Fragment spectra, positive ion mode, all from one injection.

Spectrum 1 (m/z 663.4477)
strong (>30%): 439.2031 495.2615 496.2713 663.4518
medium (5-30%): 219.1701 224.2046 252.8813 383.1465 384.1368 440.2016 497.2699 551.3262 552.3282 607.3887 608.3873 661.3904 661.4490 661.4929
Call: Likely formula C42H63O4P ([M+H]+, ion C42H64O4P+). This scan alone may not settle the call. Elutes at 13.5 min.
Fragment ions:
- 439.2031 C26H32O4P+
- 495.2615 C30H40O4P+ loss of C12H24
- 551.3262 C34H48O4P+ loss of C8H16
- 607.3887 C38H56O4P+ loss of C4H8
- 663.4518 precursor
Structure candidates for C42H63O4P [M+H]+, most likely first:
- 17% Tris(2,4-di-tert-butylphenyl)phosphate, CC(C)(C)c1ccc(OP(=O)(Oc2ccc(C(C)(C)C)cc2C(C)(C)C)Oc2ccc(C(C)(C)C)cc2C(C)(C)C)c(C(C)(C)C)c1
- 4% CC(C)(C)c1cc(OP(=O)(Oc2ccc(C(C)(C)C)cc2C(C)(C)C)Oc2ccc(C(C)(C)C)cc2C(C)(C)C)cc(C(C)(C)C)c1
- 79% something else

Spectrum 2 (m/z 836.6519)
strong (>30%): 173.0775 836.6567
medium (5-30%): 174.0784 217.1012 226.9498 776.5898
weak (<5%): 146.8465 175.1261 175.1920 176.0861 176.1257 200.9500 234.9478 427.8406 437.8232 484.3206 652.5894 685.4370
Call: Tentatively the lipid HexCer 41:1;O3 (C47H91NO9, [M+Na]+). Another ion of the same compound would help confirm this. Elutes at 13.7 min.
Fragment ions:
- 173.0775 C6H14NaO4+
- 176.1257 C8H18NO3+
- 217.1012 C17H13+
- 836.6567 precursor

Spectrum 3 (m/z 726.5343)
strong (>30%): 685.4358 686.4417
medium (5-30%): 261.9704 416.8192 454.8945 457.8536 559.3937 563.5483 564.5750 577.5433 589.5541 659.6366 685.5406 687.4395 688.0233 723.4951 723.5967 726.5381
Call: Ion formula probably C39H78NNaO7P+. Another ion of the same compound would help confirm this. Much of the strong signal is not assigned to this ion. Elutes at 13.8 min.

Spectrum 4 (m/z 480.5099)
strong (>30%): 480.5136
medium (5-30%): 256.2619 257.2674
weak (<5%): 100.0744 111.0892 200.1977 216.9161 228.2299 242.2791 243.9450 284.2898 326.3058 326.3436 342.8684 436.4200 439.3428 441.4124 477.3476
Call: Ion formula probably C32H66NO+. This scan alone may not settle the call. Elutes at 13.8 min.

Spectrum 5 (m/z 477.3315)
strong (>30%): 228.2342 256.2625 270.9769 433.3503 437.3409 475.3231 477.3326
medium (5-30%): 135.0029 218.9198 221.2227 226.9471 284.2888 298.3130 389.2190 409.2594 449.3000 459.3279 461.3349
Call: Losses from the precursor: C2H4 to 449.3000. No formula scored well. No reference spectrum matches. Elutes at 13.8 min.

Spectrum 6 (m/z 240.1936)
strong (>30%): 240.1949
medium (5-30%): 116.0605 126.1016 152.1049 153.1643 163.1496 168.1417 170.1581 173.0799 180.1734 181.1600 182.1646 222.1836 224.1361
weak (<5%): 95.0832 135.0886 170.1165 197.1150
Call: Losses from the precursor: H2O to 222.1836. Fragments with one fitting formula: 153.1643 C11H21+. No formula scored well. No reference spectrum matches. Elutes at 13.8 min.

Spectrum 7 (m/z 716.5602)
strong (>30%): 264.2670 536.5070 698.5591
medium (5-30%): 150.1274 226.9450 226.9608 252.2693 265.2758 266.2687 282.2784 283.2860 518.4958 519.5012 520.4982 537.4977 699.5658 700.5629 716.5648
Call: Tentatively the lipid PC O-32:2 (C40H78NO7P, [M+H]+). Elutes at 13.9 min.
Fragment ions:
- 150.1274 C10H16N+
- 252.2693 C17H34N+
- 264.2670 C18H34N+
- 282.2784 C18H36NO+
- 537.4977 C38H65O+ loss of C2H14NO6P
- 716.5648 precursor

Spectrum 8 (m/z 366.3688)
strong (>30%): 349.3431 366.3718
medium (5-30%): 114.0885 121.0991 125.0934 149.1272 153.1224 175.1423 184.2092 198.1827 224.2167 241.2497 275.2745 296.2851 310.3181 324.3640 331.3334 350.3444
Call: No formula scored well. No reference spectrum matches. Elutes at 13.9 min.

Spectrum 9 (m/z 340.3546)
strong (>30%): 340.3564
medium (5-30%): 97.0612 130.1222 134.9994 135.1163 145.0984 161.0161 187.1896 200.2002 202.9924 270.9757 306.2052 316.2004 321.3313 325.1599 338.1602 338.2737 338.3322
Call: Ion formula probably C22H46NO+. This scan alone may not settle the call. Elutes at 13.9 min.

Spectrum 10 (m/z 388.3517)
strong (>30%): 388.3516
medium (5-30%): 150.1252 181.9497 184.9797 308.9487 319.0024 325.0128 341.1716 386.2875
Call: Ion formula probably C24H47NNaO+. Another ion of the same compound would help confirm this. Elutes at 13.9 min.

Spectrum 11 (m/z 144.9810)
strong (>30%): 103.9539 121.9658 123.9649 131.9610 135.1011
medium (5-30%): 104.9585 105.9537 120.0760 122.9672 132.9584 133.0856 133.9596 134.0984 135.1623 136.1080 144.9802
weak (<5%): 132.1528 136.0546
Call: Likely inorganic or metal-containing ion. Elutes at 14.0 min.

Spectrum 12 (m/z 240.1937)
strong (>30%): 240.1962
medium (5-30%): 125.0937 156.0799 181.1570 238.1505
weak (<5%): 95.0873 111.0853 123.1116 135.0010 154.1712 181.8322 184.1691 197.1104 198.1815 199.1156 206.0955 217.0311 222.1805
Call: Ion formula probably C14H26NO2+. This scan alone may not settle the call. Elutes at 14.4 min.

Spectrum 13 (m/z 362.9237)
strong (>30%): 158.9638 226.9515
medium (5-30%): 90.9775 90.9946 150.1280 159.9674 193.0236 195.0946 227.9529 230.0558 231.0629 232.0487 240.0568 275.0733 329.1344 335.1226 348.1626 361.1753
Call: Likely inorganic or metal-containing ion. Elutes at 14.5 min.

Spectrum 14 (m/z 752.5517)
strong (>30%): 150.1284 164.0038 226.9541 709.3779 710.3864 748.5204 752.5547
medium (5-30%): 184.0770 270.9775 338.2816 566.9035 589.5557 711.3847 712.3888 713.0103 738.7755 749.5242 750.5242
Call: Ion formula probably C41H80NNaO7P+. Another ion of the same compound would help confirm this. Much of the strong signal is not assigned to this ion. Elutes at 14.5 min.

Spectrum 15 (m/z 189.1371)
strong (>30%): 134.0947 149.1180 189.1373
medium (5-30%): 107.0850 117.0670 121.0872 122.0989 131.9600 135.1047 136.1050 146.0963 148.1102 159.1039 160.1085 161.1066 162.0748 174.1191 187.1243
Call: Ion formula probably C12H17N2+. This scan alone may not settle the call. Elutes at 14.5 min.
Fragment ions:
- 107.0850 C8H11+ loss of C4H6N2
- 134.0947 C9H12N+ loss of C3H5N
- 146.0963 C10H12N+ loss of C2H5N
- 148.1102 C10H14N+ loss of C2H3N
- 161.1066 C10H13N2+ loss of C2H4
- 189.1373 precursor

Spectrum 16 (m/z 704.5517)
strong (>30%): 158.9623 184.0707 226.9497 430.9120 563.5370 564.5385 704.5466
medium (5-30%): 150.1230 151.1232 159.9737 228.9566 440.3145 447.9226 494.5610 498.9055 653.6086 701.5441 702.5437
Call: Fragments with one fitting formula: 151.1232 C9H15N2+. No formula scored well. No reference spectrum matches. Elutes at 14.5 min.

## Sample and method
Organism or sample type: Fusobacterium periodonticum
Mass spectrometer: maXis
Material: biofilm extract
Study: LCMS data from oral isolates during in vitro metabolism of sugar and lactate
